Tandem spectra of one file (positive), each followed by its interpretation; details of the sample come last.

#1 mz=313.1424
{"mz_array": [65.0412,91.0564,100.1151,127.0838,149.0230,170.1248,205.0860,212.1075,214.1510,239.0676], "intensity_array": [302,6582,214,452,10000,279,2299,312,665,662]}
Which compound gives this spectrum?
[M+H]+ of C19H20O4; probably Benzyl butyl phthalate, CCCCOC(=O)c1ccccc1C(=O)OCc1ccccc1 or a near isomer. Likely class: Benzene and substituted derivatives. A better scan would help confirm this. Estimated probability 0.79. RT = 4.9 min.
Ranked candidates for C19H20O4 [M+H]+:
- Benzyl butyl phthalate, CCCCOC(=O)c1ccccc1C(=O)OCc1ccccc1 (79%)
- none of these (21%)

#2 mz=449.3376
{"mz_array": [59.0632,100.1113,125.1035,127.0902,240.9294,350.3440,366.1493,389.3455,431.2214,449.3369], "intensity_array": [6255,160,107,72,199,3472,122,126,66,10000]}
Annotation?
Best ion formula, uncertain: C29H46NaO2+. This ion alone may not settle the call. RT = 4.9 min

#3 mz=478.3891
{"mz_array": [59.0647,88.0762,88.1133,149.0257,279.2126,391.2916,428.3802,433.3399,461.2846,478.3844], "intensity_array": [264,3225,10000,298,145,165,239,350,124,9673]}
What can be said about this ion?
Fragments with one fitting formula: 88.1133 C5H14N+, 88.0762 C4H10NO+. Tentative formulas, best first: C29H52NO4+ 0.68. If right, neutral C29H51NO4, [M+H]+. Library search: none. RT = 4.9 min

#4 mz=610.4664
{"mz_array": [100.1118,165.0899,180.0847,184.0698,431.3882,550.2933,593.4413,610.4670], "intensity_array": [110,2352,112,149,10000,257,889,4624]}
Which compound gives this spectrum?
Tentatively Cc1c(C)c2c(c(C)c1OC1OC(CO)C(O)C(O)C1O)CCC(C)(CCCC(C)CCCC(C)CCCC(C)C)O2 or a related isomer (C35H60O7, [M+NH4]+). Likely class: Prenol lipids. Estimated probability 0.68. RT = 4.9 min.
Ranked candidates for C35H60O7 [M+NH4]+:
- Cc1c(C)c2c(c(C)c1OC1OC(CO)C(O)C(O)C1O)CCC(C)(CCCC(C)CCCC(C)CCCC(C)C)O2 (68%)
- Cc1c(C)c2c(c(C)c1OC1OC(C(O)CO)C(O)C1O)CCC(C)(CCCC(C)CCCC(C)CCCC(C)C)O2 (5%)
- none of these (27%)

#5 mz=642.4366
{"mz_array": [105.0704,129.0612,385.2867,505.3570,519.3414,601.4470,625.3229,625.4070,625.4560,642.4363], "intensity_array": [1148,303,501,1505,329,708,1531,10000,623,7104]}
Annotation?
Fragment formulas: 625.4070 C38H57O7+, 105.0704 C8H9+. Best ion formula, uncertain: C38H60NO7+. Estimated probability 0.51. RT = 4.9 min.
Ranked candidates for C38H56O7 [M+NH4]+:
- CCCCCCCCCCCCCCCC(=O)OCC(O)C1OC(c2ccc(C)cc2)OC2COC(c3ccc(C)cc3)OC21 (in silico) (10%)
- none of these (90%)

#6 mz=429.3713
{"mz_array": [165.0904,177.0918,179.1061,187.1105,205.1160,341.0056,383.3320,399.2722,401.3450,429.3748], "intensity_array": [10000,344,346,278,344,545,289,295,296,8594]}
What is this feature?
Likely formula C29H48O2 ([M+H]+, ion C29H49O2+). Likely class: Prenol lipids. Estimated probability 0.80. RT = 5.0 min.
Ranked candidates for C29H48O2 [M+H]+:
- Cc1c(C)c2c(c(C)c1O)CCC(C)(C=CCC(C)CCCC(C)CCCC(C)C)O2 (19%)
- Cc1c(C)c2c(c(C)c1O)CCC(C)(CCCC(C)CCCC(C)CCC1CC1C)O2 (5%)
- C=C(C)C(CCC(C)CCCC(C)C)CCC1(C)CCc2c(C)c(O)c(C)c(C)c2O1 (4%)
- CCCCCCCCCCCCCC=CCC1(C)CCc2c(C)c(O)c(C)c(C)c2O1 (3%)
- none of these (69%)

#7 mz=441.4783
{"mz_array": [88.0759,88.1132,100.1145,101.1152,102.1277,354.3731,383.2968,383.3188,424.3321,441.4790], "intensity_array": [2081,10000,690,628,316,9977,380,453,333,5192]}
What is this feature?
Fragments with one fitting formula: 88.1132 C5H14N+, 88.0759 C4H10NO+. Tentative formulas, best first: C28H61N2O+ 0.44. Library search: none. RT = 5.0 min

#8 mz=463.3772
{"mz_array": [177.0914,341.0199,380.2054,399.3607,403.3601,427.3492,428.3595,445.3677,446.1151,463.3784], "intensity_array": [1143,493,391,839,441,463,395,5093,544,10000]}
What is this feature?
Losses from the precursor: H2O to 445.3677, CH2O2 + H2O to 399.3607. Best ion formula, uncertain: C29H51O4+. A better scan would help confirm this. Estimated probability 0.78. RT = 5.0 min.
Ranked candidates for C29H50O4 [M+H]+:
- Alpha-Tocospiro A, CC(=O)C1(O)C(C)=C(C)C(=O)C12CCC(C)(CCCC(C)CCCC(C)CCCC(C)C)O2 (15%)
- CC(=O)C12OC(C)(CCCC(C)CCCC(C)CCCC(C)C)CCC1(O)C(=O)C(C)=C2C (9%)
- CC1=C2CCC(C)(CCCC(C)CCCC(C)CCCC(C)C)OC23OC3(C)C(C)(O)C1=O (7%)
- none of these (69%)

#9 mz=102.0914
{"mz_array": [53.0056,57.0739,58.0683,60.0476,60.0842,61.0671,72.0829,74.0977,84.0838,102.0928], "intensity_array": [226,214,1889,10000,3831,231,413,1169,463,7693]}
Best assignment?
Losses from the precursor: CO to 74.0977. Best ion formula, uncertain: C5H12NO+. RT = 5.0 min

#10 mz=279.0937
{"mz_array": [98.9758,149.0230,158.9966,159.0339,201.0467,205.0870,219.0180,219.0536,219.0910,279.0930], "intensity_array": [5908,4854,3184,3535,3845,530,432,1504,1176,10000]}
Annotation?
Losses from the precursor: C6H6 to 201.0467. Ion formula C18H16OP+; adduct and structure open. Some main peaks are unassigned, so the spectrum may be mixed. RT = 5.0 min

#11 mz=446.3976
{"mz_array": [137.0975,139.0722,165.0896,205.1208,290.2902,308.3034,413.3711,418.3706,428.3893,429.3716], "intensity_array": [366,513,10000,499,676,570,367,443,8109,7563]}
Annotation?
Losses from the precursor: NH3 to 429.3716, H2O to 428.3893. Best ion formula, uncertain: C29H52NO2+. This ion alone may not settle the call. Estimated probability 0.63. RT = 5.0 min

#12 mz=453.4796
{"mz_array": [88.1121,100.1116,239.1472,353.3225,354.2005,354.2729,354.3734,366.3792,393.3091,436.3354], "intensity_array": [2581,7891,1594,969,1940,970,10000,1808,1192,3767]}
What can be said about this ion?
Fragments with one fitting formula: 100.1116 C6H14N+, 88.1121 C5H14N+. No formula scored well. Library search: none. RT = 5.0 min

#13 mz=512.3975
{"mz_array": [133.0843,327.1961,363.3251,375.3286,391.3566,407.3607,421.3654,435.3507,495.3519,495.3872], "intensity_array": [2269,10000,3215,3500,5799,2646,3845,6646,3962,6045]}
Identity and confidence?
Likely formula C29H50O6 ([M+NH4]+, ion C29H54NO6+). A better scan would help confirm this. Estimated probability 0.84. RT = 5.0 min

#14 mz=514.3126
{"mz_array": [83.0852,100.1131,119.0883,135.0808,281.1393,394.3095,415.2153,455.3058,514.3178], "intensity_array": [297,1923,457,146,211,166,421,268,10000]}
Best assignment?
Best ion formula, uncertain: C30H44NO6+. Estimated probability 0.81. RT = 5.0 min

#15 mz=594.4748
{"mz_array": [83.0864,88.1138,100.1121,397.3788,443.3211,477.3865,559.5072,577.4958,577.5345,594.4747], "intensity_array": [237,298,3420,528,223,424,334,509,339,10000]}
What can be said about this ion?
Fragments with one fitting formula: 100.1121 C6H14N+, 83.0864 C6H11+. No formula scored well. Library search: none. RT = 5.0 min

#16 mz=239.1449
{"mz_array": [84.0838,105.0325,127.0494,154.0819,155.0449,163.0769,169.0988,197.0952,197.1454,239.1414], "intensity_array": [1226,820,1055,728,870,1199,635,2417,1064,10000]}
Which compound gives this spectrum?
No formula scored well. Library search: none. RT = 5.0 min

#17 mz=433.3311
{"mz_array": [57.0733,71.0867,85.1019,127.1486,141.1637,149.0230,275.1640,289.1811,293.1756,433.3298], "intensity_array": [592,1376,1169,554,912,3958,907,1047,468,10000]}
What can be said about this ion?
Peaks explained: 289.1811 C18H25O3+, 149.0230 C8H5O3+, 85.1019 C6H13+, 71.0867 C5H11+. Likely formula C27H44O4 ([M+H]+, ion C27H45O4+). Likely class: Benzene and substituted derivatives. Estimated probability 1.00. RT = 5.0 min.
Ranked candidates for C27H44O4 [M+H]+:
- 2-O-decyl 1-O-nonyl benzene-1,2-dicarboxylate, CCCCCCCCCCOC(=O)c1ccccc1C(=O)OCCCCCCCCC (30%)
- CC(C)CCCCCCCOC(=O)c1ccccc1C(=O)OCCCCCCC(C)C (3%)
- CC(CCCOC(=O)c1ccccc1C(=O)OCCC(C)CC(C)(C)C)CC(C)(C)C (in silico) (3%)
- none of these (64%)

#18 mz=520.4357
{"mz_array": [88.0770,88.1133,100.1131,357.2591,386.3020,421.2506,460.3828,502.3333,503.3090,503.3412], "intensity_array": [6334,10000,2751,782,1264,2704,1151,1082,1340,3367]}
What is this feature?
Fragments with one fitting formula: 100.1131 C6H14N+, 88.1133 C5H14N+, 88.0770 C4H10NO+. No formula scored well. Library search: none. RT = 5.0 min

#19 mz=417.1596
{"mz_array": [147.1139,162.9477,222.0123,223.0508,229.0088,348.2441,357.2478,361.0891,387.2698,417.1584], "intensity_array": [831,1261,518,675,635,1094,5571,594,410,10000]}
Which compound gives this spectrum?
Best ion formula, uncertain: C19H31O6P2+. RT = 5.1 min

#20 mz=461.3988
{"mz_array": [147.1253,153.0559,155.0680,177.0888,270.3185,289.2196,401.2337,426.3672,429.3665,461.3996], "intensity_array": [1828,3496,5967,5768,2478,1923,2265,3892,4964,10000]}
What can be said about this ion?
Ion formula C30H53O3+; adduct and structure open. A better scan would help confirm this. RT = 5.1 min

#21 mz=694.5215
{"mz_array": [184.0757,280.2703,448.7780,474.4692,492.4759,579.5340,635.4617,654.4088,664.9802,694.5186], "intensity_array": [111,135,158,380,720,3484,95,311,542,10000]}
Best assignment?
Tentative formulas, best first: C38H73NNaO8+ 0.13. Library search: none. RT = 5.1 min

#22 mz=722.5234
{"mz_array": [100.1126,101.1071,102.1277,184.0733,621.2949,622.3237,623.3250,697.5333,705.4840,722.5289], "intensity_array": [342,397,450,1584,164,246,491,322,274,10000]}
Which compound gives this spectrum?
Fragments with one fitting formula: 102.1277 C6H16N+, 101.1071 C5H13N2+, 100.1126 C6H14N+. No formula scored well. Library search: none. RT = 5.1 min

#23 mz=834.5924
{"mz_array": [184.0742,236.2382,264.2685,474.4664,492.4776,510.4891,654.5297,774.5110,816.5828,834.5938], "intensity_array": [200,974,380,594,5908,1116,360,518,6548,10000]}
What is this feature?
Losses from the precursor: H2O to 816.5828, C12H20O10 to 510.4891. A weak lead: Hex2Cer 32:1;O2, C44H83NO13, [M+H]+. Estimated probability 0.57. RT = 5.1 min

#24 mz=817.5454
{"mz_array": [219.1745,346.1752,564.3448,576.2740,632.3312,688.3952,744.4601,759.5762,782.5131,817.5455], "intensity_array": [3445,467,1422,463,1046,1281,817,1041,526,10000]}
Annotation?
Losses from the precursor: H2O + NH3 to 782.5131. Likely formula C48H69N3O7 ([M+NH4]+, ion C48H73N4O7+). Likely class: Benzene and substituted derivatives. Estimated probability 0.72. RT = 5.3 min.
Ranked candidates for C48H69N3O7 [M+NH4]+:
- CC(C)(C)c1cc(Cn2c(=O)n(Cc3cc(C(C)(C)C)c(O)c(C(C)(C)C)c3)c(=O)n(C(O)c3cc(C(C)(C)C)c(O)c(C(C)(C)C)c3)c2=O)cc(C(C)(C)C)c1O (in silico) (12%)
- CC(C)(C)c1cc(Cn2c(=O)n(Cc3cc(C(C)(C)C)c(O)c(C(C)(C)C)c3)c(=O)n(Cc3cc(C(C)(C)C)c(O)c(C(C)(C)CO)c3)c2=O)cc(C(C)(C)C)c1O (in silico) (4%)
- none of these (84%)

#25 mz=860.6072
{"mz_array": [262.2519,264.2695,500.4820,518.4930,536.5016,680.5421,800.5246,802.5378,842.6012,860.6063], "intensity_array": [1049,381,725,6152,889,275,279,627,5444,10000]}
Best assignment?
Losses from the precursor: H2O to 842.6012, C12H20O10 to 536.5016. Fragments: 842.6012 C46H84NO12+, 536.5016 C34H66NO3+, 518.4930 C34H64NO2+, 262.2519 C18H32N+. A weak lead: Hex2Cer 34:2;O2, C46H85NO13, [M+H]+. Estimated probability 0.82. RT = 5.3 min

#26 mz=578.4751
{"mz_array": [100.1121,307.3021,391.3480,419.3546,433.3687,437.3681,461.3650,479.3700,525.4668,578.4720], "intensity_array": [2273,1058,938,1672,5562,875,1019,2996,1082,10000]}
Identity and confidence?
Fragments with one fitting formula: 100.1121 C6H14N+. No formula scored well. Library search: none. RT = 5.4 min

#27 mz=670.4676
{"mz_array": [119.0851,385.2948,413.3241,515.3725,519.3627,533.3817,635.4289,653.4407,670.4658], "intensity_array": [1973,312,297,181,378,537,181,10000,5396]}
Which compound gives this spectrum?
Losses from the precursor: NH3 to 653.4407. Likely formula C40H60O7 ([M+NH4]+, ion C40H64NO7+). Estimated probability 0.79. RT = 5.4 min.
Ranked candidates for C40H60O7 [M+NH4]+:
- CCCCCCCCCCCCCCCCCC(=O)OCC(O)C1OC(c2ccc(C)cc2)OC2COC(c3ccc(C)cc3)OC21 (30%)
- CCCCCCCCCCCCCCCCCC(=O)OCC(O)C1OC(c2ccc(C)c(C)c2)OC2COC(c3ccccc3)OC21 (in silico) (3%)
- CCCCCCCCCCCCCCCC(=O)OCC(O)C1OC(c2ccc(CC)cc2)OC2COC(c3ccc(CC)cc3)OC21 (in silico) (3%)
- none of these (64%)

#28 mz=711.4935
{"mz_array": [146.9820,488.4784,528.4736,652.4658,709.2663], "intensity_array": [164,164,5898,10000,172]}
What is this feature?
Best ion formula, uncertain: C42H67N2O7+. This ion alone may not settle the call. Estimated probability 0.83. RT = 5.4 min

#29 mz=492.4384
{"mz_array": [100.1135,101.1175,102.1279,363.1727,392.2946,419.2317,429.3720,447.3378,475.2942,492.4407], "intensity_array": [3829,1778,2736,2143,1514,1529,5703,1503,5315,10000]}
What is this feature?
Best ion formula, uncertain: C31H58NO3+. A better scan would help confirm this. RT = 5.4 min

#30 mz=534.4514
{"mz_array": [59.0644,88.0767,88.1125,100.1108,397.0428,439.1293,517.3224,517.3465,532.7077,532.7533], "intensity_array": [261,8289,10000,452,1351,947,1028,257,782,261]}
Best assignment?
Best ion formula, uncertain: C33H60NO4+. A better scan would help confirm this. Estimated probability 0.80. RT = 5.4 min

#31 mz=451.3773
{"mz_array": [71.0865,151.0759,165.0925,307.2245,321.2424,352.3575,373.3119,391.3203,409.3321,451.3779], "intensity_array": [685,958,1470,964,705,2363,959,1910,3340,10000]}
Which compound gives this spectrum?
Losses from the precursor: C3H6 to 409.3321. Fragments with one fitting formula: 165.0925 C10H13O2+, 71.0865 C5H11+. No formula scored well. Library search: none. RT = 5.5 min

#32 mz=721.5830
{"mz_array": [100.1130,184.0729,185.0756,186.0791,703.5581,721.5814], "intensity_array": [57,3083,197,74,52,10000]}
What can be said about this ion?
Likely formula C39H81N2O7P ([M+H]+, ion C39H82N2O7P+). Estimated probability 0.74. RT = 5.5 min

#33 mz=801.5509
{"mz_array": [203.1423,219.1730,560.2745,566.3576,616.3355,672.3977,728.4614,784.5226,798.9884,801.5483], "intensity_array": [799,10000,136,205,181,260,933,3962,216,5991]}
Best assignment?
Losses from the precursor: NH3 to 784.5226. Peaks explained: 784.5226 C48H70N3O6+, 728.4614 C44H62N3O6+, 203.1423 C14H19O+. [M+NH4]+ of C48H69N3O6; best candidate, uncertain: Irganox 3114, CC(C)(C)c1cc(Cn2c(=O)n(Cc3cc(C(C)(C)C)c(O)c(C(C)(C)C)c3)c(=O)n(Cc3cc(C(C)(C)C)c(O)c(C(C)(C)C)c3)c2=O)cc(C(C)(C)C)c1O. Likely class: Benzene and substituted derivatives. Estimated probability 0.66. RT = 5.5 min.
Ranked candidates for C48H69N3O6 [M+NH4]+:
- Irganox 3114, CC(C)(C)c1cc(Cn2c(=O)n(Cc3cc(C(C)(C)C)c(O)c(C(C)(C)C)c3)c(=O)n(Cc3cc(C(C)(C)C)c(O)c(C(C)(C)C)c3)c2=O)cc(C(C)(C)C)c1O (66%)
- none of these (34%)

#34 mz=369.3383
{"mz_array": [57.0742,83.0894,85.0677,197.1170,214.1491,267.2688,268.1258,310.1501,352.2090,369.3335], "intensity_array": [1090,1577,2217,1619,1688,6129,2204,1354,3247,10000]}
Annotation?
Best ion formula, uncertain: C23H45O3+. A better scan would help confirm this. RT = 5.5 min

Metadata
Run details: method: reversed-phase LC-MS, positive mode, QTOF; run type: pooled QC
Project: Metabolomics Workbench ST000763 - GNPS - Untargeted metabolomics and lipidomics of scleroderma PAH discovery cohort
